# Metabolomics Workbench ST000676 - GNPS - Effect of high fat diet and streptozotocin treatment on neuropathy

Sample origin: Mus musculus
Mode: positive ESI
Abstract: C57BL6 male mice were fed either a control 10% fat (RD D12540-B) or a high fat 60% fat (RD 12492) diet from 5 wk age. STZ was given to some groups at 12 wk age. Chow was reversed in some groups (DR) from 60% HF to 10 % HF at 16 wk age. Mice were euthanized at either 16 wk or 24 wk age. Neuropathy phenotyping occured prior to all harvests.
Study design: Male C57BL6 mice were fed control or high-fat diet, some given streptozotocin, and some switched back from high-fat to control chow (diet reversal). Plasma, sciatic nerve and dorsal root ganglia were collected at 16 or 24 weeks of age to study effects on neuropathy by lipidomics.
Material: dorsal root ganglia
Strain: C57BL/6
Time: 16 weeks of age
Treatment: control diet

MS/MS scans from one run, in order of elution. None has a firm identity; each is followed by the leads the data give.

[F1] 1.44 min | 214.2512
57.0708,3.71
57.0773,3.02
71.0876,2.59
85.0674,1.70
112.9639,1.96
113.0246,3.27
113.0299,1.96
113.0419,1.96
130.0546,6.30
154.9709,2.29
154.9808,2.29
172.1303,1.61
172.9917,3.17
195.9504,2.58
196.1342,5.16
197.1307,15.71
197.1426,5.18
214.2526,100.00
Ion formula probably C14H32N+. A better scan would help confirm this.

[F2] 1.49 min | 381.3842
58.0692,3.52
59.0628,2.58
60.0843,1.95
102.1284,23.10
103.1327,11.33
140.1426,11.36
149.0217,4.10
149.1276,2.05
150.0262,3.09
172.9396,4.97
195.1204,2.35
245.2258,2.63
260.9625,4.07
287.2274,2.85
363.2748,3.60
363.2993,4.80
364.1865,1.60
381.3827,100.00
Low-mass fragments fit 149.1276 C6H17N2O2+, 140.1426 C9H18N+, 102.1284 C6H16N+. No formula scored well. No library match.

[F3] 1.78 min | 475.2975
251.0490,34.28
307.1106,37.04 (C16H20O4P+)
317.1079,4.43
361.3319,18.91
363.1696,72.27 (C20H28O4P+)
378.3601,4.59
378.3739,4.84
415.1290,3.04
419.2328,52.20 (C24H36O4P+ loss of C4H8)
431.2518,6.20
440.3654,13.04
458.2739,3.19
458.3268,4.79
475.2978,100.00 (precursor)
[M+H]+ of C28H43O4P; best candidate, uncertain: bis(2,4-ditert-butylphenyl) hydrogen phosphate, CC(C)(C)c1ccc(OP(=O)(O)Oc2ccc(C(C)(C)C)cc2C(C)(C)C)c(C(C)(C)C)c1. Likely class: Organic phosphoric acids and derivatives.
Possible structures for C28H43O4P [M+H]+ (probability): 0.57 bis(2,4-ditert-butylphenyl) hydrogen phosphate, CC(C)(C)c1ccc(OP(=O)(O)Oc2ccc(C(C)(C)C)cc2C(C)(C)C)c(C(C)(C)C)c1; 0.43 none of these

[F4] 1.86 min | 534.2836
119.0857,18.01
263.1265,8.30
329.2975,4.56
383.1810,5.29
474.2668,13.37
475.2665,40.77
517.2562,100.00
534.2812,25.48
Mass differences fit NH3 to 517.2562. Low-mass fragments fit 119.0857 C9H11+. No formula scored well. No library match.

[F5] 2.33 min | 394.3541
88.1152,5.59
89.0618,7.03
116.1449,7.22
133.0850,6.87
195.1225,44.73 (C8H19O5+)
311.1846,21.02
334.2329,5.44
376.3127,11.55
377.2668,63.82
377.3251,100.00 (C21H45O5+ loss of NH3)
377.3490,13.01
394.3583,42.04
Ion formula probably C21H48NO5+. A better scan would help confirm this.
Possible structures for C21H44O5 [M+NH4]+ (probability): 0.29 2-[2-[2-(2-tridecoxyethoxy)ethoxy]ethoxy]ethanol, CCCCCCCCCCCCCOCCOCCOCCOCCO; 0.71 none of these

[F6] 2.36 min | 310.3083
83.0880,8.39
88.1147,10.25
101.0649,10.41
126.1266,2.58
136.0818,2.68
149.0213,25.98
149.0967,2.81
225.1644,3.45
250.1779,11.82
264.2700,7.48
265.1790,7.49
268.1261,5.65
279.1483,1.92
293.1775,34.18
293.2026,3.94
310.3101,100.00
Low-mass fragments fit 126.1266 C8H16N+. No formula scored well. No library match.

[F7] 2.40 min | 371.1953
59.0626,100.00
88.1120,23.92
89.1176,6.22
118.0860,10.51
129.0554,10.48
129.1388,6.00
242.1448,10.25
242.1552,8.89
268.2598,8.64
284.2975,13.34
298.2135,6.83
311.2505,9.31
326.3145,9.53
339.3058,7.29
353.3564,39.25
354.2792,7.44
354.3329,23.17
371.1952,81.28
Low-mass fragments fit 129.1388 C7H17N2+, 129.0554 C6H9O3+, 118.0860 C5H12NO2+, 88.1120 C5H14N+. No formula scored well. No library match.

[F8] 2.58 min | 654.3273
525.1771,7.71 (C25H35O8P2+)
581.2382,38.33 (C29H43O8P2+ loss of C4H11N)
637.3026,100.00 (C33H51O8P2+ loss of NH3)
654.3286,29.64 (precursor)
[M+NH4]+ of C33H50O8P2; best candidate, uncertain: CC(C)(C)c1ccc(OP2(=O)OCC3(CO2)COP(=O)(Oc2ccc(C(C)(C)C)cc2C(C)(C)C)OC3)c(C(C)(C)C)c1.
Possible structures for C33H50O8P2 [M+NH4]+ (probability): 0.63 CC(C)(C)c1ccc(OP2(=O)OCC3(CO2)COP(=O)(Oc2ccc(C(C)(C)C)cc2C(C)(C)C)OC3)c(C(C)(C)C)c1; 0.37 none of these

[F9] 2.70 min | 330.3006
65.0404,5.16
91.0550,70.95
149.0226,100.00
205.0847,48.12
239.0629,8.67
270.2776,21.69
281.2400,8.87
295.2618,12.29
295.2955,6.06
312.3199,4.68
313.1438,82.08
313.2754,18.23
Ion formula C19H40NO3+; adduct and structure open.

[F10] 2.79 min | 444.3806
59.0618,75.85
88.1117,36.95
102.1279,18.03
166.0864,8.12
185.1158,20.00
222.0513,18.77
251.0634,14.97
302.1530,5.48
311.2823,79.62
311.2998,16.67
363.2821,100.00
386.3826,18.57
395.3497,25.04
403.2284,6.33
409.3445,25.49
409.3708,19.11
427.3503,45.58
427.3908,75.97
Mass differences fit H2O + NH3 to 409.3445. Low-mass fragments fit 102.1279 C6H16N+, 88.1117 C5H14N+. No formula scored well. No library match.

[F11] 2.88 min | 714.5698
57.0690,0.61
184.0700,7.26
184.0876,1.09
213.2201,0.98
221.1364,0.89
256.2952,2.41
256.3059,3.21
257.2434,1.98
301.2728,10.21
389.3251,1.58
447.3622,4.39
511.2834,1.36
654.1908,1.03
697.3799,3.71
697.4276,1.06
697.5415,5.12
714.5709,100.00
Mass differences fit NH3 to 697.5415. Low-mass fragments fit 57.0690 C4H9+. No formula scored well. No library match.

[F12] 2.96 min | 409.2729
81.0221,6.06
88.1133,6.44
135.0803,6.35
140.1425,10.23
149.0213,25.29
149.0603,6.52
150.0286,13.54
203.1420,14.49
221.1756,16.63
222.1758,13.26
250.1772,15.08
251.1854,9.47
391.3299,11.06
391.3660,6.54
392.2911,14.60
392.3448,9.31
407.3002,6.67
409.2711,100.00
Ion formula probably C27H37O3+. A better scan would help confirm this.

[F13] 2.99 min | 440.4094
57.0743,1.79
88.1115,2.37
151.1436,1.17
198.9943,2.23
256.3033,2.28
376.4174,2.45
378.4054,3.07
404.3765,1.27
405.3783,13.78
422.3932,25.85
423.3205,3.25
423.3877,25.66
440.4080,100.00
Ion formula probably C27H54NO3+. A better scan would help confirm this.

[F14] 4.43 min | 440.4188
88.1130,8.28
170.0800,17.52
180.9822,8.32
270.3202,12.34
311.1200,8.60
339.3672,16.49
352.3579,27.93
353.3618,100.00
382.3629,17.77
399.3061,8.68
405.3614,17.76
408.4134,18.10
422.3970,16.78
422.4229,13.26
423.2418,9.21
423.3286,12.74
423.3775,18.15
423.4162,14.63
Low-mass fragments fit 88.1130 C5H14N+. No formula scored well. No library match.

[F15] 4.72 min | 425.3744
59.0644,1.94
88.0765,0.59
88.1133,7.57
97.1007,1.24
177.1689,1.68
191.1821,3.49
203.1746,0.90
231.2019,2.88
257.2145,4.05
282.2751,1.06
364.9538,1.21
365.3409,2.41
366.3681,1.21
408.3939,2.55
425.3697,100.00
Low-mass fragments fit 97.1007 C7H13+, 88.0765 C4H10NO+. No formula scored well. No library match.
